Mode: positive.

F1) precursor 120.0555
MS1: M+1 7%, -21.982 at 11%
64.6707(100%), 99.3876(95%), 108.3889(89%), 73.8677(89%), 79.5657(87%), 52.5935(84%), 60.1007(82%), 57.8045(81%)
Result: Composition C6H6N3+; not identified further. A better scan would help confirm this. Some main peaks are unassigned, so the spectrum may be mixed. Retention time: 0.3 min. CE 53.

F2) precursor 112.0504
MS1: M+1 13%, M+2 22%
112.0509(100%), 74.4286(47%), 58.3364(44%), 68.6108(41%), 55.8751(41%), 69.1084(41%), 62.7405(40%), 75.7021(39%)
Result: Ion formula probably C4H6N3O+. Another ion of the same compound would help confirm this. Some main peaks are unassigned, so the spectrum may be mixed. Retention time: 0.3 min. CE 53.

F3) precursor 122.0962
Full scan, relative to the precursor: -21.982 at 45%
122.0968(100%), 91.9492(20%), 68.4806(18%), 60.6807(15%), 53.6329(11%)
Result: Ion formula probably C8H12N+. A better scan would help confirm this. Retention time: 0.3 min. CE 53.

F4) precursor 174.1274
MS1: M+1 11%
144.0815(100%) <C10H10N+ loss of C2H6>, 174.1282(98%) <C12H16N+ (precursor)>, 91.0546(84%) <C7H7+ loss of C5H9N>, 142.0440(53%), 88.8682(52%), 72.0609(50%)
Result: C12H16N+; most likely C12H15N as [M+H]+. No structure assigned. Retention time: 0.3 min. CE 53.
Candidates for C12H15N [M+H]+, with the chance of each: C#CCNC(C)Cc1ccccc1: 0.33; 3-ethylidene-2-(2-methylbut-2-enylidene)pyridine, CC=C(C)C=c1ncccc1=CC: 0.04; 2,5-bis(ethenyl)-3-methyl-4-[(Z)-prop-1-enyl]-1H-pyrrole, C=Cc1[nH]c(C=C)c(C=CC)c1C: 0.03; something else: 0.60

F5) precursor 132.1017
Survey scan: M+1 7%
86.0965(100%) <C5H12N+ loss of CH2O2>, 91.0294(18%), 52.0755(17%), 60.0913(14%)
Result: C6H14NO2+; most likely C6H13NO2 as [M+H]+. No structure assigned. Class: Carboxylic acids and derivatives. Retention time: 0.5 min. CE 53.
Candidates for C6H13NO2 [M+H]+, with the chance of each: Isoleucine, CCC(C)C(N)C(=O)O: 0.27; Leucine, CC(C)CC(N)C(=O)O: 0.05; something else: 0.68

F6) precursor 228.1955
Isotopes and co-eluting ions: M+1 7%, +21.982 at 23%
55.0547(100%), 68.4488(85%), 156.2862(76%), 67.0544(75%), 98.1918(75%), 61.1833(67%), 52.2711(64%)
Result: Composition C13H26NO2+; not identified further. A better scan would help confirm this. Some main peaks are unassigned, so the spectrum may be mixed. Retention time: 0.3 min. CE 53.

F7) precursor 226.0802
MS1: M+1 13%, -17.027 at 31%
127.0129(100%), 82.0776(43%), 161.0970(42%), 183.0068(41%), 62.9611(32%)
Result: Ion formula probably C12H15ClNO+. The selected precursor is its M+2 isotope peak. Retention time: 0.4 min. CE 53.

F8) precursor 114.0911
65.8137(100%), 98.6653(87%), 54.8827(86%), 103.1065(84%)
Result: Ion formula probably C6H12NO+. A better scan would help confirm this. Some main peaks are unassigned, so the spectrum may be mixed. The spectrum may be mixed. Retention time: 0.3 min. CE 53.

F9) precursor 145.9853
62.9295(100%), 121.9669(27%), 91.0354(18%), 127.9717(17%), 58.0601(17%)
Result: Likely inorganic or metal-containing ion. Retention time: 0.4 min. CE 53.

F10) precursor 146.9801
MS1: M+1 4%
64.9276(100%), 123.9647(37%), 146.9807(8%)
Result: Likely inorganic or metal-containing ion. Retention time: 0.4 min. CE 53.

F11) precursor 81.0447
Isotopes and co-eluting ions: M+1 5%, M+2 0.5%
54.0344(100%) <C3H4N+ loss of HCN>, 81.0450(35%) <C4H5N2+ (precursor)>, 53.9979(22%), 70.8292(5%)
Result: C4H5N2+; most likely C4H4N2 as [M+H]+. No structure assigned. Retention time: 0.4 min. CE 53.
Candidates for C4H4N2 [M+H]+, with the chance of each: Pyrimidine, c1cncnc1: 0.29; Pyridazine, c1ccnnc1: 0.07; Pyrazine, c1cnccn1: 0.07; something else: 0.57

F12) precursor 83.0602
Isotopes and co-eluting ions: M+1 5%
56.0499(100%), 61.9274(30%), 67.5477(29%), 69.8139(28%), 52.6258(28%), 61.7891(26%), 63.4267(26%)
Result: Composition C4H7N2+; not identified further. A better scan would help confirm this. Some main peaks are unassigned, so the spectrum may be mixed. Retention time: 0.4 min. CE 53.

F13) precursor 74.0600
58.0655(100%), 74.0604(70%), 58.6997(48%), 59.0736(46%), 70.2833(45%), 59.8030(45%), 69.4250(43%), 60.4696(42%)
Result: Composition C3H8NO+; not identified further. The spectrum may be mixed. Retention time: 0.4 min. CE 53.

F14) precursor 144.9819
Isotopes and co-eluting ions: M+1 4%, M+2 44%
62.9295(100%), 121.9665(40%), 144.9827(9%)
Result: Likely inorganic or metal-containing ion. Retention time: 0.4 min. CE 53.

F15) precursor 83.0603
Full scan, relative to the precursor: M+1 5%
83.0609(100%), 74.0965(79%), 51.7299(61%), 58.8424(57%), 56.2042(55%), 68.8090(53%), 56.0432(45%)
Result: Ion formula probably C4H7N2+. A better scan would help confirm this. Some main peaks are unassigned, so the spectrum may be mixed. Retention time: 0.4 min. CE 53.

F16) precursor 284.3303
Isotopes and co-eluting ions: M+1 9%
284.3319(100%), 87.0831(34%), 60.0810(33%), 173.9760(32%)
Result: Ion formula probably C19H42N+. Retention time: 0.4 min. CE 53.

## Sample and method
Organism or sample type: Rattus norvegicus
Instrument: Thermo Q Exactive Orbitrap
Preparation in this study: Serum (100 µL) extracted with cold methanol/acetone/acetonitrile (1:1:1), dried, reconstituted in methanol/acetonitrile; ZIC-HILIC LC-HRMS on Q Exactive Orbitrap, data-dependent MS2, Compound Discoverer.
Run details: health: chronic social isolation (depression model); time: 3 weeks treatment; material: serum; dose: 15 mg/kg/day; treatment: fluoxetine
Title: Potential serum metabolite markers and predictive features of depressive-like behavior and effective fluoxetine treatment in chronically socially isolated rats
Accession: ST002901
